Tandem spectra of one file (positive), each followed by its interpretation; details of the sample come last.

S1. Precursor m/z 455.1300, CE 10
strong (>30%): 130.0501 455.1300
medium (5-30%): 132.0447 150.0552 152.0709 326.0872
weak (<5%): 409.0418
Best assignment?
Best ion formula, uncertain: C19H23N2O11+. Estimated probability 0.71.
Annotated peaks: 130.0501 = C5H8NO3+; 132.0447 = C8H6NO+; 150.0552 = C8H8NO2+; 152.0709 = C8H10NO2+; 326.0872 = C14H16NO8+; 455.1300 = C19H23N2O11+ (precursor)

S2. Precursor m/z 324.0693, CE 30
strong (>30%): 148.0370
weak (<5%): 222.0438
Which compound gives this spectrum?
Best ion formula, uncertain: C12H15NNaO8+. Estimated probability 0.69.
Annotated peaks: 148.0370 = C6H7NNaO2+

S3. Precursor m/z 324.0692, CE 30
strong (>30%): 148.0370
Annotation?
Best ion formula, uncertain: C12H15NNaO8+. Estimated probability 0.69.
Annotated peaks: 148.0370 = C6H7NNaO2+

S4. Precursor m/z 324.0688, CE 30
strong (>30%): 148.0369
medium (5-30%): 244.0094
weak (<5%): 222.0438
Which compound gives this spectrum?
Best ion formula, uncertain: C12H15NNaO8+. Another ion of the same compound would help confirm this. Estimated probability 0.84.
Annotated peaks: 148.0369 = C6H7NNaO2+; 244.0094 = C8H6NO8+ (loss of C4H9Na)

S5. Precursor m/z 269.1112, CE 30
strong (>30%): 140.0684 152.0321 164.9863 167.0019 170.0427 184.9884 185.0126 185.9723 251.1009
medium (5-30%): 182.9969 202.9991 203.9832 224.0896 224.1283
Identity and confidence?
Mass differences fit H2O to 251.1009, CH3NO to 224.0896, C5H7NO3 to 140.0684.

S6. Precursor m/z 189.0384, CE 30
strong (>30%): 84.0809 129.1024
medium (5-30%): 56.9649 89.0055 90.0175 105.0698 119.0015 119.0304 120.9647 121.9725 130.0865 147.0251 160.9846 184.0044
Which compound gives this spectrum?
Unassigned.

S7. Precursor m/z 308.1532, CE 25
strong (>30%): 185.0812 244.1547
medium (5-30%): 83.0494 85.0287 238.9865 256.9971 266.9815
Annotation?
Best ion formula, uncertain: C13H26NO5S+. A better scan would help confirm this. Estimated probability 0.86.
Annotated peaks: 83.0494 = C5H7O+; 85.0287 = C4H5O2+; 185.0812 = C9H13O4+; 244.1547 = C12H22NO4+ (loss of CH4OS)

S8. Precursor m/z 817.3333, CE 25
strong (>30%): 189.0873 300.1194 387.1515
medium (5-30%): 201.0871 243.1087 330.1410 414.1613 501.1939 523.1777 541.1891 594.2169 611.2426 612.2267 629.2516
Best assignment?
No annotation.

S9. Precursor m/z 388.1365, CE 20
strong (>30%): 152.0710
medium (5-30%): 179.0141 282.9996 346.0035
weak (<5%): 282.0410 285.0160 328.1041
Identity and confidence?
Small ions: 152.0710 C8H10NO2+.

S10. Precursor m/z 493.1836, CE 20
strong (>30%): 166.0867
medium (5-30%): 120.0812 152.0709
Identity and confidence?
Small ions: 166.0867 C9H12NO2+, 152.0709 C8H10NO2+, 120.0812 C8H10N+.

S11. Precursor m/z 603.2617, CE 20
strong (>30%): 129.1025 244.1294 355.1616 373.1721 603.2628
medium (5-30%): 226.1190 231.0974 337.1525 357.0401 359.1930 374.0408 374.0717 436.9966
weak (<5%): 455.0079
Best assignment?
Ion C24H39N6O12+, likely [M+H]+ of C24H38N6O12; structure open. A better scan would help confirm this. Estimated probability 0.85.
Annotated peaks: 129.1025 = C6H13N2O+; 226.1190 = C10H16N3O3+; 231.0974 = C9H15N2O5+; 244.1294 = C10H18N3O4+; 355.1616 = C15H23N4O6+; 359.1930 = C15H27N4O6+; 374.0717 = C14H16NO11+; 603.2628 = C24H39N6O12+ (precursor)

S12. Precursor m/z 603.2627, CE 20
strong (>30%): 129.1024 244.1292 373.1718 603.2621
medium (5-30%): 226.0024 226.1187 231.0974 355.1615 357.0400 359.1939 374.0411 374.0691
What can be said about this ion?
Ion C24H39N6O12+, likely [M+H]+ of C24H38N6O12; structure open. A better scan would help confirm this. Estimated probability 0.92.
Annotated peaks: 129.1024 = C6H13N2O+; 226.1187 = C10H16N3O3+; 231.0974 = C9H15N2O5+; 244.1292 = C10H18N3O4+; 357.0400 = C7H11N5O12+•; 359.1939 = C15H27N4O6+; 603.2621 = C24H39N6O12+ (precursor)

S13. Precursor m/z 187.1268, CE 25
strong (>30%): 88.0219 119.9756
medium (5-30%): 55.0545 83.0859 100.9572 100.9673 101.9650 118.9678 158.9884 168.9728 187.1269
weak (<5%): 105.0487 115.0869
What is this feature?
Likely 3-cyclohexyl-1,1-dimethylthiourea, CN(C)C(=S)NC1CCCCC1 (C9H18N2S, [M+H]+). Estimated probability 0.70.
Annotated peaks: 55.0545 = C4H7+; 83.0859 = C6H11+ from *C1CCCCC1; 88.0219 = C3H6NS+ (loss of C6H13N); 105.0487 = C3H9N2S+ (loss of C6H10); 187.1269 = C9H19N2S+ (precursor)
Ranked candidates for C9H18N2S [M+H]+: 0.70 3-cyclohexyl-1,1-dimethylthiourea, CN(C)C(=S)NC1CCCCC1; 0.30 none of these

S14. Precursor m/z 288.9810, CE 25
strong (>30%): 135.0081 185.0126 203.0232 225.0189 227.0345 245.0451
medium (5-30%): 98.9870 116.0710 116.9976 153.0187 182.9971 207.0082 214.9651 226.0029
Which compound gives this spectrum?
Not annotated.

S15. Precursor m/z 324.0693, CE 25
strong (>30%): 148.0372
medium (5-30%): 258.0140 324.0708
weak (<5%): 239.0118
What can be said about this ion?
Best ion formula, uncertain: C12H15NNaO8+. Another ion of the same compound would help confirm this. Estimated probability 0.84.
Annotated peaks: 148.0372 = C6H7NNaO2+; 324.0708 = C12H15NNaO8+ (precursor)

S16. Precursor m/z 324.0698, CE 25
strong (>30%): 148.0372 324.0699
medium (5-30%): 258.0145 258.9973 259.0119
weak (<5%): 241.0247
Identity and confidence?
Best ion formula, uncertain: C12H15NNaO8+. Another ion of the same compound would help confirm this. Estimated probability 0.84.
Annotated peaks: 148.0372 = C6H7NNaO2+; 324.0699 = C12H15NNaO8+ (precursor)

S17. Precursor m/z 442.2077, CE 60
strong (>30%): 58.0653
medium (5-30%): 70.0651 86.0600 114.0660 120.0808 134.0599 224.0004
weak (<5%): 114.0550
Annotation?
Small ions: 134.0599 C8H8NO+, 120.0808 C8H10N+, 114.0660 C4H8N3O+, 86.0600 C4H8NO+, 70.0651 C4H8N+, 58.0653 C3H8N+.

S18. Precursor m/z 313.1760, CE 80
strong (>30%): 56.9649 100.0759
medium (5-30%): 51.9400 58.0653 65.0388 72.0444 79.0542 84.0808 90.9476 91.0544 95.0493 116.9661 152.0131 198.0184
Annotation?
Best ion formula, uncertain: C15H25N2O5+. Estimated probability 0.53.
Annotated peaks: 58.0653 = C3H8N+; 65.0388 = C5H5+; 72.0444 = C3H6NO+; 79.0542 = C6H7+; 84.0808 = C5H10N+; 91.0544 = C7H7+; 95.0493 = C6H7O+; 100.0759 = C5H10NO+

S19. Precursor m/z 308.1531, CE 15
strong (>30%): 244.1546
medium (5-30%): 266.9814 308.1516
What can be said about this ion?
Best ion formula, uncertain: C13H26NO5S+. A better scan would help confirm this. Estimated probability 0.86.
Annotated peaks: 244.1546 = C12H22NO4+ (loss of CH4OS); 308.1516 = C13H26NO5S+ (precursor)

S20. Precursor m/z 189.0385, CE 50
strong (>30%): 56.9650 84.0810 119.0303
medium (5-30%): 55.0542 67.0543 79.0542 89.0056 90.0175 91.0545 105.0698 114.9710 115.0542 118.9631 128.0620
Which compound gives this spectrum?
Small ions: 115.0542 C9H7+, 91.0545 C7H7+, 55.0542 C4H7+. Commonly read as 91.0545 (benzyl or tropylium), though other structures fit.

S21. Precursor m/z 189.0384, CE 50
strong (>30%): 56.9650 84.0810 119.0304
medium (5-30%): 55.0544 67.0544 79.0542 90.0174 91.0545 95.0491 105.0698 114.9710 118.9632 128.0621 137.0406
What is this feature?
Small ions: 91.0545 C7H7+, 55.0544 C4H7+. Commonly read as 91.0545 (benzyl or tropylium), though other structures fit.

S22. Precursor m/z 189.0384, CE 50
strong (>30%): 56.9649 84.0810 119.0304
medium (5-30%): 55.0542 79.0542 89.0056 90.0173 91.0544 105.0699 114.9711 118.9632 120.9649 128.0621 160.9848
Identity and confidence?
Small ions: 91.0544 C7H7+, 55.0542 C4H7+. Commonly read as 91.0544 (benzyl or tropylium), though other structures fit.

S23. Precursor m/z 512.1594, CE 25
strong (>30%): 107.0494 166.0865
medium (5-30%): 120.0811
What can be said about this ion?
Small ions: 166.0865 C9H12NO2+, 120.0811 C8H10N+, 107.0494 C7H7O+.

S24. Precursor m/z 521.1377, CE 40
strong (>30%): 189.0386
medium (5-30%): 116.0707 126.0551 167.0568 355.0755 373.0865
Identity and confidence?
Small ions: 167.0568 C6H7N4O2+, 126.0551 C6H8NO2+, 116.0707 C5H10NO2+.

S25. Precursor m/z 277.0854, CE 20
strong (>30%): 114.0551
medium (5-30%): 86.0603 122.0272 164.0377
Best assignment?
Ion C10H17N2O5S+, likely [M+H]+ of C10H16N2O5S; structure open. Estimated probability 0.82.
Annotated peaks: 86.0603 = C4H8NO+; 114.0551 = C5H8NO2+; 122.0272 = C3H8NO2S+; 164.0377 = C5H10NO3S+

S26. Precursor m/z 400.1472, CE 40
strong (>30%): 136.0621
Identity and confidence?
Tentatively Nc1ncnc2c1ncn2C1OC(COC2OC(CO)C(O)C2O)C(O)C1O or a related isomer (C15H21N5O8, [M+H]+). Class: Purine nucleosides. Estimated probability 0.51.
Annotated peaks: 136.0621 = C5H6N5+
Ranked candidates for C15H21N5O8 [M+H]+: 0.34 Nc1ncnc2c1ncn2C1OC(COC2OC(CO)C(O)C2O)C(O)C1O; 0.18 Nc1ncnc2c1ncn2C1OC(CO)C(OC2OC(CO)C(O)C2O)C1O; 0.11 Nc1ncnc2c1ncn2C1OC(CO)C(O)C1OC1OC(CO)C(O)C1O; 0.04 Nc1ncnc2c1ncn2C1OC(COC2OCC(O)C(O)C2O)C(O)C1O; 0.04 OCC1OC(Nc2ncnc3c2ncn3C2OC(CO)C(O)C2O)C(O)C1O; 0.29 none of these

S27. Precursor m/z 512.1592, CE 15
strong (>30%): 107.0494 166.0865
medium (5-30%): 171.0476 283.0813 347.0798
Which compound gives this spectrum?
Formula candidates: C23H30NO10S+, score 0.86. If C23H30NO10S+: main product ions: 347.0798 C14H19O8S+, 283.0813 C13H15O7+, 171.0476 C8H11O2S+, 166.0865 C9H12NO2+, 107.0494 C7H7O+.

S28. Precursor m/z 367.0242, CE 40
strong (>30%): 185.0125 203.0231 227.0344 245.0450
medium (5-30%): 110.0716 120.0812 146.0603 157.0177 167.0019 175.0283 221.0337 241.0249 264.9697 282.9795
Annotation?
Small ions: 120.0812 C8H10N+, 110.0716 C5H8N3+.

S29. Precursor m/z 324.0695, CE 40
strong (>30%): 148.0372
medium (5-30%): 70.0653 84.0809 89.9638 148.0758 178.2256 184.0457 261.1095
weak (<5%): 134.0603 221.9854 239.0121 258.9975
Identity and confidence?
Best ion formula, uncertain: C12H15NNaO8+. Another ion of the same compound would help confirm this. Estimated probability 0.84.
Annotated peaks: 70.0653 = C4H8N+; 84.0809 = C5H10N+; 134.0603 = C8H8NO+; 148.0372 = C6H7NNaO2+; 148.0758 = C9H10NO+; 184.0457 = C4H10NO7+

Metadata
Organism listed for the study: Homo sapiens
Title: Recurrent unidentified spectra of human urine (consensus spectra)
